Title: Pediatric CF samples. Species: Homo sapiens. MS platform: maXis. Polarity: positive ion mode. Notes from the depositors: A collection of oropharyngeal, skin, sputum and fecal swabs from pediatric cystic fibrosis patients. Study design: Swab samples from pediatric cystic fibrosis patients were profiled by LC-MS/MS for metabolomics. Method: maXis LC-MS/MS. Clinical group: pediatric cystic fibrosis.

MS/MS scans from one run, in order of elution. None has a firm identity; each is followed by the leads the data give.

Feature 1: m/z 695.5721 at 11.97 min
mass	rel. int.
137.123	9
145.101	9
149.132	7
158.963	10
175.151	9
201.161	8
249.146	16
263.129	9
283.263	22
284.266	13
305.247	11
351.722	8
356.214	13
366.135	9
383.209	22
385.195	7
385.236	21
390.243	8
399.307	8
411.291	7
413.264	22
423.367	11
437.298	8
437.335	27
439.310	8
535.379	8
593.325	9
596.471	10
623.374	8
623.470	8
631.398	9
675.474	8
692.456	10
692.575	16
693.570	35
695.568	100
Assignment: Small ions: 149.132 C11H17+, 145.101 C11H13+. No confident formula. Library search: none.

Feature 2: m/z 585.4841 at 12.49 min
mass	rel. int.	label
273.185	17	C18H25O2+
283.262	100	C18H35O2+
284.263	14
309.280	5
585.490	8	C38H65O4+ (precursor)
Assignment: Tentative composition C38H65O4+. Estimated probability 0.54.

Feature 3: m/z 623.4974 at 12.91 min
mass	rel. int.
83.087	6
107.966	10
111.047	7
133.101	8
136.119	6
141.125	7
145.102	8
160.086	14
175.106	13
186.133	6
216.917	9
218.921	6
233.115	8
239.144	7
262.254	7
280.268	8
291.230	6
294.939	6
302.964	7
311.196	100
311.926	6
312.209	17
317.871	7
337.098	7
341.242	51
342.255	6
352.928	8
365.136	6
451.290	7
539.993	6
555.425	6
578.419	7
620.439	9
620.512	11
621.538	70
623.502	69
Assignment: Small ions: 160.086 C9H10N3+, 133.101 C10H13+. No confident formula. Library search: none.
